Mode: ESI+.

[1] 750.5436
(93.071 16) (C7H9+)
(97.101 18) (C7H13+)
(161.132 19) (C12H17+)
(185.138 16)
(203.180 22) (C15H23+)
(206.144 14)
(211.059 14)
(305.285 15) (C21H37O+)
(361.275 100) (C23H37O3+)
(364.261 13)
(385.279 33)
(387.290 21) (C25H39O3+)
(390.278 25)
(420.293 15)
(609.522 24)
(613.515 19) (C40H69O4+ (C3H8NO3P lost))
(666.529 16)
(704.468 14)
(705.474 19)
(746.509 17)
(747.502 14)
(748.532 35)
ID: C43H77NO7P+; most likely C43H76NO7P as [M+H]+. No structure assigned. Likely class: Glycerophospholipids. Confidence 0.85. RT 11.7 min.

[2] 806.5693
(71.918 7)
(109.101 7) (C8H13+)
(119.089 4)
(131.073 7)
(135.047 5)
(146.983 8)
(148.121 7)
(183.960 4)
(184.074 100) (C5H15NO4P+)
(489.222 4)
(592.855 5)
(599.476 5)
(621.335 5)
(623.506 5)
(625.569 5)
(745.478 16)
(746.499 5)
(795.530 4)
(802.545 7)
(804.425 5)
(804.547 7)
(806.565 9) (C46H81NO8P+ precursor)
ID: Probably PC 38:6, C46H80NO8P, as [M+H]+. Confidence 0.81. RT 11.4 min.

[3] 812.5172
(45.984 12)
(110.108 15)
(125.004 14)
(131.089 11)
(164.009 31) (C2H8NNaO4P+)
(184.072 100)
(209.002 11)
(244.136 10)
(283.265 10)
(345.013 10) (C14H11NaO7P+)
(373.215 11)
(495.228 10) (C27H37NaO5P+)
(649.526 11)
(673.513 25)
(675.473 10)
(675.544 13)
(675.990 11)
(749.374 11)
(770.496 10)
(808.489 31)
(809.493 19)
(810.509 12)
ID: Ion formula probably C45H76NNaO8P+. Another ion of the same compound would help confirm this. Confidence 0.62. RT 8.2 min.

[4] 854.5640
(111.118 6) (C8H15+)
(125.003 8)
(133.099 7)
(184.074 100) (C5H15NO4P+)
(185.077 9)
(186.076 7)
(303.992 7)
(519.154 6)
(623.489 9)
(624.506 8)
(669.486 26)
(670.482 9)
(793.471 21)
(794.492 9)
(794.605 15)
(794.654 7)
(796.624 7)
(840.559 7) (C49H79NO8P+ (CH2 lost))
(851.535 11)
(852.549 27)
(852.612 12)
(854.567 18) (C50H81NO8P+ precursor)
ID: A weak lead: PC 42:10, C50H80NO8P, [M+H]+. Confidence 0.57. RT 9.0 min.

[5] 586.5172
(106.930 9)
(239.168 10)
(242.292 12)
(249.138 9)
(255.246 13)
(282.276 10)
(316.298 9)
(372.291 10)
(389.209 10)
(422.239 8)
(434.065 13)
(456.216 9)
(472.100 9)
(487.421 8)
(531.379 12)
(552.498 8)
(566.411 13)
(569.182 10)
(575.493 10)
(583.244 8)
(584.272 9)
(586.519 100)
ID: Ion formula probably C36H69NNaO3+. Another ion of the same compound would help confirm this. RT 12.7 min.

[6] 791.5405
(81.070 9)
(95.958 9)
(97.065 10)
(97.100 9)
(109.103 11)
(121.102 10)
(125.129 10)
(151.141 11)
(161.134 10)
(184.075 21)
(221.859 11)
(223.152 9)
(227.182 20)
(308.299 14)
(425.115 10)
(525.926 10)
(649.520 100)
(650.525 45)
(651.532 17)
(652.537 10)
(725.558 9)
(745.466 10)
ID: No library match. No formula scored well. Fragments with one fitting formula: 121.102 C9H13+, 97.100 C7H13+, 97.065 C6H9O+, 81.070 C6H9+. RT 8.1 min.

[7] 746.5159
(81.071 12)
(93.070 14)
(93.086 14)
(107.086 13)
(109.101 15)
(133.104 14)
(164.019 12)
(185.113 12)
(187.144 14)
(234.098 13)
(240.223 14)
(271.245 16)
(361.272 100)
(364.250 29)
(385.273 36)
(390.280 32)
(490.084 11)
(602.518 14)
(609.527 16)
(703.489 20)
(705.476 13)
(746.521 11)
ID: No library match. No formula scored well. Fragments with one fitting formula: 109.101 C8H13+, 107.086 C8H11+, 93.070 C7H9+. RT 12.0 min.

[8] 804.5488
(74.878 10)
(98.986 11)
(117.071 12)
(141.093 10)
(146.981 16)
(161.132 12) (C12H17+)
(184.073 100) (C5H15NO4P+)
(185.075 9)
(207.994 8)
(489.246 10)
(519.281 10)
(548.309 8)
(599.497 8)
(601.510 11)
(621.486 32)
(622.477 16)
(661.508 9)
(745.468 27)
(745.602 9)
(763.512 10) (C43H74NO8P+•)
(802.544 8)
(804.554 26) (C46H79NO8P+ precursor)
ID: Probably PC 38:7, C46H78NO8P, as [M+H]+. This scan alone may not settle the call. Confidence 0.80. RT 11.4 min.

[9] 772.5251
(120.967 40)
(122.108 13)
(131.092 13)
(145.998 25) (C2H6NNaO3P+)
(164.009 62) (C2H8NNaO4P+)
(182.018 15) (C2H10NNaO5P+)
(185.993 14) (C4H6NNaO4P+)
(226.018 17)
(305.285 19) (C21H37O+)
(385.283 13)
(463.217 14)
(609.531 28)
(610.531 16)
(631.510 15)
(649.516 13)
(728.461 12) (C40H68NNaO7P+ (C3H8 lost))
(729.486 100) (C41H71NaO7P+ (C2H5N lost))
(730.482 30) (C40H70NNaO7P+ (C3H6 lost))
(768.497 27)
(769.499 27)
(770.506 17)
(772.527 76) (C43H76NNaO7P+ precursor)
ID: Ion formula probably C43H76NNaO7P+. Likely class: Glycerophospholipids. Confidence 0.57. RT 11.1 min.

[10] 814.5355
(87.048 22)
(120.967 14)
(146.984 16) (C4H4O4P+)
(164.009 46) (C2H8NNaO4P+)
(165.011 17)
(200.127 16) (C8H19NNaO3+)
(235.182 15)
(270.986 18)
(342.301 15) (C20H40NO3+)
(488.227 25)
(604.011 18)
(606.441 16)
(651.545 16) (C40H76O4P+ (C5H2NNaO4 lost))
(654.748 15)
(673.516 69) (C43H70NaO4+ (C2H8NO4P lost))
(674.518 90) (C44H68NO4+ (CH10NaO4P lost))
(675.523 18)
(691.531 22)
(692.547 15)
(771.500 52)
(772.495 34)
(814.538 100) (C45H78NNaO8P+ precursor)
ID: A weak lead: PE 40:6, C45H78NO8P, [M+Na]+. Confidence 0.57. RT 11.5 min.

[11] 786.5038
(109.101 11) (C8H13+)
(111.082 10)
(120.965 45)
(123.116 11) (C9H15+)
(131.086 10) (C10H11+)
(138.979 11) (C2H4O5P+)
(164.010 25)
(184.073 41)
(185.077 21)
(265.255 12)
(354.287 15)
(623.509 14)
(624.503 15)
(645.484 34)
(646.491 31)
(647.495 13)
(649.520 100)
(650.527 21)
(663.495 19)
(743.459 39) (C41H69NaO8P+ (C2H5N lost))
(744.452 24)
(786.503 34) (C43H74NNaO8P+ precursor)
ID: Ion formula probably C43H74NNaO8P+. Confidence 0.57. RT 8.2 min.

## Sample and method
Organism or sample type: Mus musculus
MS platform: maXis
Method: extraction methanol-water (1:1); C18 positive ESI
Extract: methanol-water (1:1)
Genotype: specific pathogen free
Sex: female
Health: healthy
Data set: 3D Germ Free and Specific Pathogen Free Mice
